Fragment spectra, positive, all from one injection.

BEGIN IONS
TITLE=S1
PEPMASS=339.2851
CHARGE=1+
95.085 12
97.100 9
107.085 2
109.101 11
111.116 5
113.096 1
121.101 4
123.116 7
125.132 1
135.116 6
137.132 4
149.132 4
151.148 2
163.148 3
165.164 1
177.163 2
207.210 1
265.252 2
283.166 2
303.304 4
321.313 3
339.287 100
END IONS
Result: Small ions: 137.132 C10H17+, 135.116 C10H15+, 125.132 C9H17+, 123.116 C9H15+, 121.101 C9H13+, 113.096 C7H13O+, 111.116 C8H15+, 109.101 C8H13+, 107.085 C8H11+, 97.100 C7H13+, 95.085 C7H11+. No formula scored well. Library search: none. Retention time: 29.4 min.

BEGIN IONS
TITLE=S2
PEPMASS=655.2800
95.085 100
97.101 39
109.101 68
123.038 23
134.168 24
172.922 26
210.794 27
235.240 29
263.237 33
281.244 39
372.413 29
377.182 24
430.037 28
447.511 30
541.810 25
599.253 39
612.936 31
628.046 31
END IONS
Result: Small ions: 109.101 C8H13+, 97.101 C7H13+, 95.085 C7H11+. No formula scored well. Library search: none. Retention time: 30.6 min.

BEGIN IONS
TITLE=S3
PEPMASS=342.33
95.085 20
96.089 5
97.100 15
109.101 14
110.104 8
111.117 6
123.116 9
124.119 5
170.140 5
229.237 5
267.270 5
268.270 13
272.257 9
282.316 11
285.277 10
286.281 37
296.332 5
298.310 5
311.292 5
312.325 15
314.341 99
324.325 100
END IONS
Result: Small ions: 123.116 C9H15+, 111.117 C8H15+, 109.101 C8H13+, 97.100 C7H13+, 95.085 C7H11+. No formula scored well. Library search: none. Retention time: 30.9 min.

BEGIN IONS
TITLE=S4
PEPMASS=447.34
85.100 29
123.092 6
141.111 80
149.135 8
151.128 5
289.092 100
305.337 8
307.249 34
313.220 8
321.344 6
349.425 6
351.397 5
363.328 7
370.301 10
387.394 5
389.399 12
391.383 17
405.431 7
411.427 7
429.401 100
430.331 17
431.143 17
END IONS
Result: Small ions: 123.092 C7H11N2+, 85.100 C6H13+. No formula scored well. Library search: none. Retention time: 35.6 min.

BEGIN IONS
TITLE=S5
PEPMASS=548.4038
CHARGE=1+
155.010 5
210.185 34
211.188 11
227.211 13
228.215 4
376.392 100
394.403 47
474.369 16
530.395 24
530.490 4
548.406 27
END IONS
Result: No formula scored well. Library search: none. Retention time: 41.9 min.

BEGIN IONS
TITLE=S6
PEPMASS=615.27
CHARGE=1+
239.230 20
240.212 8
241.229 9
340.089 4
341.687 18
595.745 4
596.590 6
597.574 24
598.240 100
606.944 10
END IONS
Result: No formula scored well. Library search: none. Retention time: 47.3 min.

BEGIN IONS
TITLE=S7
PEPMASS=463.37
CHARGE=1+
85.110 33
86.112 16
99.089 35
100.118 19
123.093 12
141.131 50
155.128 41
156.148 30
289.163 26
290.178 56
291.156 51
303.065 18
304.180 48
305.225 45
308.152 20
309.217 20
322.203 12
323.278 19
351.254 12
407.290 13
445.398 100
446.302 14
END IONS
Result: Small ions: 156.148 C8H18N3+. No formula scored well. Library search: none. Retention time: 48.0 min.

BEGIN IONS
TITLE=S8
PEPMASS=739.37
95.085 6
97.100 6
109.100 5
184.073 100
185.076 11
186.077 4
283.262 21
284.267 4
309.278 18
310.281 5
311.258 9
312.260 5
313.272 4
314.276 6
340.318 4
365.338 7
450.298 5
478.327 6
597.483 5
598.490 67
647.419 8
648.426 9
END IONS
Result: Small ions: 109.100 C8H13+, 97.100 C7H13+, 95.085 C7H11+. No formula scored well. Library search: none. Retention time: 51.7 min.

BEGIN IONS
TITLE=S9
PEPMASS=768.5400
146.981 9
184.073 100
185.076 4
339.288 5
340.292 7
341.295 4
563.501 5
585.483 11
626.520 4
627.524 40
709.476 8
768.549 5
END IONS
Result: Ion formula probably C43H77NO8P+. What was isolated is the M+2 isotope of that ion. Confidence 0.80. Retention time: 54.0 min.

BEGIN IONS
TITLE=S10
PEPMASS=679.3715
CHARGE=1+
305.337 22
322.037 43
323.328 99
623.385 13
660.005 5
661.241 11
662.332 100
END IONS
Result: No formula scored well. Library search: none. Retention time: 55.6 min.

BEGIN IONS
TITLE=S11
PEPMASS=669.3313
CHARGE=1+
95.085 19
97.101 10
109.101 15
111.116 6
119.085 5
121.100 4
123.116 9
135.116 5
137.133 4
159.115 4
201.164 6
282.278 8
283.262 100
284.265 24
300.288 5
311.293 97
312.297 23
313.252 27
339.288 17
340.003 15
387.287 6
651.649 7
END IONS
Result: Small ions: 135.116 C10H15+, 123.116 C9H15+, 111.116 C8H15+, 109.101 C8H13+, 97.101 C7H13+, 95.085 C7H11+. No formula scored well. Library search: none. Retention time: 60.6 min.

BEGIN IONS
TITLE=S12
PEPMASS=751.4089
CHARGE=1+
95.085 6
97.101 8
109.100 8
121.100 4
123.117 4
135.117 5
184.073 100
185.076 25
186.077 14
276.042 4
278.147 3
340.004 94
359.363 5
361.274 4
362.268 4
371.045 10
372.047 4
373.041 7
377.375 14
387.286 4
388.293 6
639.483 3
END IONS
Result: Small ions: 135.117 C10H15+, 109.100 C8H13+, 97.101 C7H13+, 95.085 C7H11+. No formula scored well. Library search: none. Retention time: 63.5 min.

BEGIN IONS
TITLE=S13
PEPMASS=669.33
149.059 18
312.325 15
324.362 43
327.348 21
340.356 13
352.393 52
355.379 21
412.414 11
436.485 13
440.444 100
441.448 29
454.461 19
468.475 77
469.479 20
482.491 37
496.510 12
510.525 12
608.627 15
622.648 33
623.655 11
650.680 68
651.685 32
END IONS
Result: No formula scored well. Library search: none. Retention time: 66.4 min.

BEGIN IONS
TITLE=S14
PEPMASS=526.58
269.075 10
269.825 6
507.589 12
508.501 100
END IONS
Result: Likely inorganic or metal-containing ion. Confidence 0.65. Retention time: 66.8 min.

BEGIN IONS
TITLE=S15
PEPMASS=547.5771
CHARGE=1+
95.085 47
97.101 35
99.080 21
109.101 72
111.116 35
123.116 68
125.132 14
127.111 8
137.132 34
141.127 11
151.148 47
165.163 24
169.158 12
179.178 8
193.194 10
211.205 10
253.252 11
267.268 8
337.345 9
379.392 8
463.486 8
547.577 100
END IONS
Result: Small ions: 165.163 C12H21+, 151.148 C11H19+, 141.127 C9H17O+, 137.132 C10H17+, 127.111 C8H15O+, 125.132 C9H17+, 123.116 C9H15+, 111.116 C8H15+, 109.101 C8H13+, 97.101 C7H13+, 95.085 C7H11+. No formula scored well. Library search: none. Retention time: 68.7 min.

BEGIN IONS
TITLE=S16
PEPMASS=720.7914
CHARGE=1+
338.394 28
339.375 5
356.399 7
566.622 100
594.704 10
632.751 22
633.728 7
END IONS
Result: No formula scored well. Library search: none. Retention time: 78.7 min.

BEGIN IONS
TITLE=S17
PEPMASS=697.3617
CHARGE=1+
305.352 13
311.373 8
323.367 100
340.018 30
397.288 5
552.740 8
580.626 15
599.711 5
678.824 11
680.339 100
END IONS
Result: No formula scored well. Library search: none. Retention time: 83.8 min.

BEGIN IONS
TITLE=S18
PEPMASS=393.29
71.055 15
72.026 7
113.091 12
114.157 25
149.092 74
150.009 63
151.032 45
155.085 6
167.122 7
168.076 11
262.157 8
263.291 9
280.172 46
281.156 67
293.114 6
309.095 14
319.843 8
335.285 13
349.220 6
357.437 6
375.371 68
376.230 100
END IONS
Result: Small ions: 155.085 C12H11+, 149.092 C5H13N2O3+. No formula scored well. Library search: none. Retention time: 89.5 min.

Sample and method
Species: Homo sapiens
Mass spectrometer: LTQ Orbitrap Velos
Extract: MPLEx chloroform phase (lipids)
Time: 0 h
Material: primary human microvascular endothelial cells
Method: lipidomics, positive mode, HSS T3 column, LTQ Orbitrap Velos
Treatment: icMERS-CoV infection
Data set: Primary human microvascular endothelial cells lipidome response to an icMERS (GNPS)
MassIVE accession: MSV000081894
